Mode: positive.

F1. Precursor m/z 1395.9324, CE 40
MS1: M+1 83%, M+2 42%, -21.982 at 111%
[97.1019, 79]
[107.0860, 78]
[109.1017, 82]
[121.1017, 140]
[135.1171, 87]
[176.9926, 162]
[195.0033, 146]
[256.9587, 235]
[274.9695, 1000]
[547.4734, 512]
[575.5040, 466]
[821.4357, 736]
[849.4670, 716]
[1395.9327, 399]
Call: Ion formula probably C75H138NaO17P2+. Another ion of the same compound would help confirm this. Some main peaks are unassigned, so the spectrum may be mixed. Observed at 558 s.

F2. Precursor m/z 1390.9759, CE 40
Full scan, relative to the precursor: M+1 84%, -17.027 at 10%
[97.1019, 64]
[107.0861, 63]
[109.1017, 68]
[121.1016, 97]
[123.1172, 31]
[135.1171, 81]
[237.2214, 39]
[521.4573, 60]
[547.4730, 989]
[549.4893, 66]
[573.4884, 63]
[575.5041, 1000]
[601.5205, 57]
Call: The ion is C75H142NO17P2+. Some main peaks are unassigned, so the spectrum may be mixed. Observed at 557 s.

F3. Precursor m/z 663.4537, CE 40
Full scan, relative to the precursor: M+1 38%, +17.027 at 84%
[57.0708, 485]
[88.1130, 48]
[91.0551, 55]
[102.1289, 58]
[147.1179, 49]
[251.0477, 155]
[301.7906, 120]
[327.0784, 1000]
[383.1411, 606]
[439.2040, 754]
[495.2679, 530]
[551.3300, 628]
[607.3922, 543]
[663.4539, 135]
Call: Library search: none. No confident formula. Small ions: 102.1289 C6H16N+, 91.0551 C7H7+, 57.0708 C4H9+. Observed at 559 s.

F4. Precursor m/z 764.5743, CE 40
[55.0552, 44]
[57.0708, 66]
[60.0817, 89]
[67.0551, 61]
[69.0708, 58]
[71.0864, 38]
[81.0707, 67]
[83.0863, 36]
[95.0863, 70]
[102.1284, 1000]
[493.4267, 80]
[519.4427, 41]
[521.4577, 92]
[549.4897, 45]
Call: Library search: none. No confident formula. Small ions: 102.1284 C6H16N+, 95.0863 C7H11+, 81.0707 C6H9+, 69.0708 C5H9+, 67.0551 C5H7+, 60.0817 C3H10N+, 57.0708 C4H9+. The spectrum may be mixed. Observed at 559 s.

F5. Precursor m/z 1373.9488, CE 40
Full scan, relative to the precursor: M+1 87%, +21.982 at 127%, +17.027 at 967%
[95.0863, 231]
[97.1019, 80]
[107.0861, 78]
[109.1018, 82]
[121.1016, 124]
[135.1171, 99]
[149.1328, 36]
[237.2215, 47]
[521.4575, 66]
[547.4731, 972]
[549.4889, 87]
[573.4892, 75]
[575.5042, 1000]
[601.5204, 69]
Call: The ion is C75H139O17P2+. Some main peaks are unassigned, so the spectrum may be mixed. Observed at 559 s.

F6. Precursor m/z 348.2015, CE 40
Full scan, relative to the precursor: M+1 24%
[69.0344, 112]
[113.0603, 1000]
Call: [M+NH4]+ of C16H26O7; a weak lead is Tetraethylene glycol dimethacrylate, C=C(C)C(=O)OCCOCCOCCOCCOC(=O)C(=C)C or something close to it. Observed at 559 s.
Ranked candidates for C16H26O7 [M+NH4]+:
- 32% Tetraethylene glycol dimethacrylate, C=C(C)C(=O)OCCOCCOCCOCCOC(=O)C(=C)C
- 3% CC=CC(=O)OCCOCCOCCOCCOC(=O)C=CC
- 65% other
Fragment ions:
- 113.0603: C6H9O2+
- 69.0344: C4H5O+

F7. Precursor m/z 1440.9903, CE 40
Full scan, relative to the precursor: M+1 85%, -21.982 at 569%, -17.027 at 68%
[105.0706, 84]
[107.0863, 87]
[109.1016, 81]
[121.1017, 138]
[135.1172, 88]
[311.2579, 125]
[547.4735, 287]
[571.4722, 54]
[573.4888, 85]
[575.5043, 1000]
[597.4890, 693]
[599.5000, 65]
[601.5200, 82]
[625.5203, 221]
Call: Ion formula probably C79H144NO17P2+. Some main peaks are unassigned, so the spectrum may be mixed. Observed at 556 s.

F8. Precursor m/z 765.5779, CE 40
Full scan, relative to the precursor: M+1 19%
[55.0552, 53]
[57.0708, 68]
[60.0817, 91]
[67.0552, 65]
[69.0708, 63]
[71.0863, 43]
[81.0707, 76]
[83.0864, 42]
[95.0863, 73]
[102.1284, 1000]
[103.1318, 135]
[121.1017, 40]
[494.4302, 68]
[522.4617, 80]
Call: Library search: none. No confident formula. Small ions: 102.1284 C6H16N+, 95.0863 C7H11+, 81.0707 C6H9+, 69.0708 C5H9+, 67.0552 C5H7+, 60.0817 C3H10N+, 57.0708 C4H9+, 55.0552 C4H7+. Observed at 559 s.

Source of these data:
Source: Homo sapiens; Rickettsia parkeri
Mass spectrometer: Thermo Q Exactive HF hybrid Orbitrap
Run details: treatment: Rickettsia parkeri infection; strain: A549; time: 4 days; material: A549 cells
Title: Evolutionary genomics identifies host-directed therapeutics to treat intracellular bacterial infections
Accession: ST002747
